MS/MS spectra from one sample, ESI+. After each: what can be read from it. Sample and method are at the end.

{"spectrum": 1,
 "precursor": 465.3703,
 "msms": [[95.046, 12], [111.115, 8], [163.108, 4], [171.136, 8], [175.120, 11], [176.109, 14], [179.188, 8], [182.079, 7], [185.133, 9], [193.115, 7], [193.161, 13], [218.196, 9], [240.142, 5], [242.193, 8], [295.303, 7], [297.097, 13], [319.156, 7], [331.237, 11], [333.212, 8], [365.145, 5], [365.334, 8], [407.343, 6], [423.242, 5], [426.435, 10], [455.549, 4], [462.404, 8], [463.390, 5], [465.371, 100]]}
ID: Ion formula C30H50NaO2+; adduct and structure open. Another ion of the same compound would help confirm this. Retention 8.8 min.

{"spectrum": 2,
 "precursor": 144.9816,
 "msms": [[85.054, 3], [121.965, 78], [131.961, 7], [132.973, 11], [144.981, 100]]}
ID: Likely inorganic or metal-containing ion. (p = 0.80). Retention 8.8 min.

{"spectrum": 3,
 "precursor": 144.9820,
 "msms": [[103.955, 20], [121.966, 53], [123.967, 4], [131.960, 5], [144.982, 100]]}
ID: Likely inorganic or metal-containing ion. (p = 0.80). Retention 8.8 min.

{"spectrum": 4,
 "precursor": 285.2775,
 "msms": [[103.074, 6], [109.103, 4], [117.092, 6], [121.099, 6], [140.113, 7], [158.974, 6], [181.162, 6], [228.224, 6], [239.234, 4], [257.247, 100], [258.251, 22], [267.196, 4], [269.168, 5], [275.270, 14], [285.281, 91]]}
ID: Tentatively ethyl hexadecanoate, CCCCCCCCCCCCCCCC(=O)OCC or a related isomer (C18H36O2, [M+H]+). This scan alone may not settle the call. (p = 0.53). Retention 8.8 min.
Ranked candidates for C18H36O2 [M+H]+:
  ethyl hexadecanoate, CCCCCCCCCCCCCCCC(=O)OCC: 0.53
  other: 0.47
Fragment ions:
  103.074 C5H11O2+
  117.092 C6H13O2+
  257.247 C16H33O2+ loss of C2H4
  285.281 precursor

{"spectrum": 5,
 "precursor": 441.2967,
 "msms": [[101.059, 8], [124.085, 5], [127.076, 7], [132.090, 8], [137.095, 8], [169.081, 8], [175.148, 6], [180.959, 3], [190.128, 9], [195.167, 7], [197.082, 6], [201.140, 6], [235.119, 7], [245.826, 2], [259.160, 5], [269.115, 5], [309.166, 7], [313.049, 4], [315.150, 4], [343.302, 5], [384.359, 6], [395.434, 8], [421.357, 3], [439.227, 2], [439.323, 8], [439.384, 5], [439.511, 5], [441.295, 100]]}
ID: Best ion formula, uncertain: C26H42NaO4+. Another ion of the same compound would help confirm this. Retention 8.8 min.

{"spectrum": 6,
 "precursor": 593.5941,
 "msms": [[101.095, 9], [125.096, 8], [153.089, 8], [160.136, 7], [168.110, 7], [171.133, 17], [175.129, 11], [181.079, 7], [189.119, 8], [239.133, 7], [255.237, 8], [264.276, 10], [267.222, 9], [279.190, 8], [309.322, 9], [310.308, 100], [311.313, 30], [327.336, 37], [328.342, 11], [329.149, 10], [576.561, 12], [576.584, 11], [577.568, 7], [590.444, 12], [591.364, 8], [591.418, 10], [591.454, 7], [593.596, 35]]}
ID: Likely formula C38H76N2O2 ([M+H]+, ion C38H77N2O2+). (p = 0.75). Retention 8.8 min.
Ranked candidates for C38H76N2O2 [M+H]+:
  CCCCCCCCCCCCCCCCCC(=O)NCCNC(=O)CCCCCCCCCCCCCCCCC: 0.38
  CC(C)CCCCCCCCCCCCCCC(=O)NCCNC(=O)CCCCCCCCCCCCCCC(C)C: 0.07
  other: 0.55
Fragment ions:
  101.095 C6H13O+
  125.096 C8H13O+
  310.308 C20H40NO+
  327.336 C20H43N2O+
  577.568 C37H73N2O2+ loss of CH4
  593.596 precursor

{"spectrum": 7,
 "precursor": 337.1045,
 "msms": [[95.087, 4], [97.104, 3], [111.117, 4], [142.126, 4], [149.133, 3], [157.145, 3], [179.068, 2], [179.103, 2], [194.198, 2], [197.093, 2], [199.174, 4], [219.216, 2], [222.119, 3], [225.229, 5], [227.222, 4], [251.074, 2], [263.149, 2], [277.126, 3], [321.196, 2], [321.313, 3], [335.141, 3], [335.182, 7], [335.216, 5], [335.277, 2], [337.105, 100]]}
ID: Best ion formula, uncertain: C18H18NaO5+. This spectrum alone may not be enough to confirm it. Retention 8.8 min.

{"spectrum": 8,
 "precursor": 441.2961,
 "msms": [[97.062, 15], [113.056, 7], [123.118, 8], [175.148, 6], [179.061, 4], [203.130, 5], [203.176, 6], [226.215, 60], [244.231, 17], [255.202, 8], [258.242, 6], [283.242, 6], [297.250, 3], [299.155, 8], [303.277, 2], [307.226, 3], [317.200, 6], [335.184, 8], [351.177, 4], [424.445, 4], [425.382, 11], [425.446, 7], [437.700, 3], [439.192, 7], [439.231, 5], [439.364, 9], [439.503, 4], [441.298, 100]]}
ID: Ion formula C26H42NaO4+; adduct and structure open. Another ion of the same compound would help confirm this. Retention 8.9 min.

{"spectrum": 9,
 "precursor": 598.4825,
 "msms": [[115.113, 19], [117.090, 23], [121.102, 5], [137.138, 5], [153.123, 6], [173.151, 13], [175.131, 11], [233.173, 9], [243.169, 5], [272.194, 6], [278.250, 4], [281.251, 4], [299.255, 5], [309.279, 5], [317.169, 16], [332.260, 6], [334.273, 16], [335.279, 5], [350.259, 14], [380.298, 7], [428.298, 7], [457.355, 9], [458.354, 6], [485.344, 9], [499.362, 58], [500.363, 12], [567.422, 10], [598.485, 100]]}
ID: By mass alone: 121.102 C9H13+. Retention 8.9 min.

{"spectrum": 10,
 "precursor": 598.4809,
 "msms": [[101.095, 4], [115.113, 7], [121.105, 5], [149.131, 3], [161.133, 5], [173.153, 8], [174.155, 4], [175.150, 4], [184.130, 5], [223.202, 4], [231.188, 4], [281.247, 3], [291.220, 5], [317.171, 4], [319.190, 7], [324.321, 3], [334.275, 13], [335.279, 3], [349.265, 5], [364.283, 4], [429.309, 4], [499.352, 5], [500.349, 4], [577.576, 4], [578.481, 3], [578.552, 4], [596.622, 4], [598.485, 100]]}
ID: Best ion formula, uncertain: C38H64NO4+. Retention 8.9 min.

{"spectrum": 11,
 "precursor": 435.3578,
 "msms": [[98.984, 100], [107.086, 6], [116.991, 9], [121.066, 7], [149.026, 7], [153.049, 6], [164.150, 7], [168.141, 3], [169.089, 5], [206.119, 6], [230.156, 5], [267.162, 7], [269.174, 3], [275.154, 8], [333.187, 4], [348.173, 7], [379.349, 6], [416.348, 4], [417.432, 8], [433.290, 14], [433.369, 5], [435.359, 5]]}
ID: Tentatively Tris(2-ethylhexyl)phosphate, CCCCC(CC)COP(=O)(OCC(CC)CCCC)OCC(CC)CCCC (C24H51O4P, [M+H]+). Likely class: Organic phosphoric acids and derivatives. (p = 0.56). Retention 8.9 min.
Ranked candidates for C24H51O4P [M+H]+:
  Tris(2-ethylhexyl)phosphate, CCCCC(CC)COP(=O)(OCC(CC)CCCC)OCC(CC)CCCC: 0.56
  other: 0.44
Fragment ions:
  98.984 H4O4P+
  107.086 C8H11+
  435.359 precursor

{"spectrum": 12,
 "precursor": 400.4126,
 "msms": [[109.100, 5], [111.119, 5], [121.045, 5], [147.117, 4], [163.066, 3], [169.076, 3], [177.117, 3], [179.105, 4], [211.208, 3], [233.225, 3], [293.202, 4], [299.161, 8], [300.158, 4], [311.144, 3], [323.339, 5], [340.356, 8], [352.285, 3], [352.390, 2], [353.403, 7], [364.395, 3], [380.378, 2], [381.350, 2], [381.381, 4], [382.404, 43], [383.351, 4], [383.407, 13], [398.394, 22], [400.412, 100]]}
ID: Best ion formula, uncertain: C25H54NO2+. This scan alone may not settle the call. Retention 8.9 min.

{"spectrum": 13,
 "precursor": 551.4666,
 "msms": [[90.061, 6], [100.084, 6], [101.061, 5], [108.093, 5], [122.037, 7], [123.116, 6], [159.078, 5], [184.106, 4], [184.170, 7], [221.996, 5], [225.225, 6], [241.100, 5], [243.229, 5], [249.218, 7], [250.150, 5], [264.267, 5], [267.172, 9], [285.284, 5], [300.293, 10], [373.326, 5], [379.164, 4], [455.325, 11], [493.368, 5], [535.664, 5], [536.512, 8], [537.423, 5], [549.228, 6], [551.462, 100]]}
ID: Best ion formula, uncertain: C32H64NaO5+. Another ion of the same compound would help confirm this. Retention 8.9 min.

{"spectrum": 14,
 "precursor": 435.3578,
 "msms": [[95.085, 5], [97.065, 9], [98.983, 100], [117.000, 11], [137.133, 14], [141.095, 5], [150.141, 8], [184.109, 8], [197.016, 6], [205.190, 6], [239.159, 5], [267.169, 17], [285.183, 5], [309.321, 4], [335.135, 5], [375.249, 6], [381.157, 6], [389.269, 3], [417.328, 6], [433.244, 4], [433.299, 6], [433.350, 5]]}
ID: Likely formula C24H51O4P ([M+H]+, ion C24H52O4P+). Likely class: Organic phosphoric acids and derivatives. (p = 0.87). Retention 9.0 min.
Ranked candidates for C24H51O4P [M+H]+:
  Tris(2-ethylhexyl)phosphate, CCCCC(CC)COP(=O)(OCC(CC)CCCC)OCC(CC)CCCC: 0.31
  trioctyl phosphate, CCCCCCCCOP(=O)(OCCCCCCCC)OCCCCCCCC: 0.07
  didodecyl hydrogen phosphate, CCCCCCCCCCCCOP(=O)(O)OCCCCCCCCCCCC: 0.04
  other: 0.58
Fragment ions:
  95.085 C7H11+
  97.065 C6H9O+
  98.983 H4O4P+
  137.133 C10H17+

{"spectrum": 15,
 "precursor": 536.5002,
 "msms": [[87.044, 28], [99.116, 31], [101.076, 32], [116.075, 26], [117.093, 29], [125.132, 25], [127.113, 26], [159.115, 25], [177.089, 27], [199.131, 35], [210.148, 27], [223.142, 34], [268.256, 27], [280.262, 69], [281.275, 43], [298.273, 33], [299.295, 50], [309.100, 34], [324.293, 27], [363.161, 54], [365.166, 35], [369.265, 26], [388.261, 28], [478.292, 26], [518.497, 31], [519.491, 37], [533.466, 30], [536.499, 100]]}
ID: Ion formula C34H66NO3+; adduct and structure open. This scan alone may not settle the call. Some main peaks are unassigned, so the spectrum may be mixed. Retention 9.0 min.

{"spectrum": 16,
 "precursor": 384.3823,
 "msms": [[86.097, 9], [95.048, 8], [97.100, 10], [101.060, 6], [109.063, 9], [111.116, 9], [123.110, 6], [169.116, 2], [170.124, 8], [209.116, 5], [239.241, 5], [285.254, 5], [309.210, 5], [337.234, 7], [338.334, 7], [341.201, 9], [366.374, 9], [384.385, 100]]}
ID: Best ion formula, uncertain: C24H50NO2+. Retention 9.0 min.

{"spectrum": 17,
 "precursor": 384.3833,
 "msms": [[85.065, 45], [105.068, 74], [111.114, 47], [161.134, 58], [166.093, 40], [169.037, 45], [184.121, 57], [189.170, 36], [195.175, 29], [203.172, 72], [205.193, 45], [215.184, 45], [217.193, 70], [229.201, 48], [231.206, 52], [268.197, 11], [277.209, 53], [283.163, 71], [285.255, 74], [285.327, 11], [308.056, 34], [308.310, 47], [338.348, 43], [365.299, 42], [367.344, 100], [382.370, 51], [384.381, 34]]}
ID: Best ion formula, uncertain: C24H50NO2+. Some main peaks are unassigned, so the spectrum may be mixed. Retention 9.0 min.

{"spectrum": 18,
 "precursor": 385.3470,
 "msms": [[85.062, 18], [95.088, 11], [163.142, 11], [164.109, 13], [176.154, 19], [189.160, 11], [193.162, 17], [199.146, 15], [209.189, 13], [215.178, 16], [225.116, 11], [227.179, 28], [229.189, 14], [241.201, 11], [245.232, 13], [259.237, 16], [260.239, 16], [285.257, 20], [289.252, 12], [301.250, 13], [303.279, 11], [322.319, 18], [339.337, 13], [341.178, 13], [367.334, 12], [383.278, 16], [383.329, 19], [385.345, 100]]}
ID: Best ion formula, uncertain: C27H45O+. Retention 9.1 min.

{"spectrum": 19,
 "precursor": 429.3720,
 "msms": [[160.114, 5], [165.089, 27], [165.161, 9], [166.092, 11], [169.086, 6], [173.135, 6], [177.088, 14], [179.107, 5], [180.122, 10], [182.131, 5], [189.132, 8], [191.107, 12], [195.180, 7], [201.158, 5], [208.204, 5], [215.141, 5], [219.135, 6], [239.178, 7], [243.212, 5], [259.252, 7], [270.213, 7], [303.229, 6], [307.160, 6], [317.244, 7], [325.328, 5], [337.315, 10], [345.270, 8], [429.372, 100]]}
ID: Ion formula C29H49O2+; adduct and structure open. Retention 9.1 min.

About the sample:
Sample origin: Homo sapiens
Acquired on: maXis
Preparation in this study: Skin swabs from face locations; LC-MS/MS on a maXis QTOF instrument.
Sample: treatment: Colgate facial cleanser; time: day 1, 8 hours after first use; material: facial skin swab
Project: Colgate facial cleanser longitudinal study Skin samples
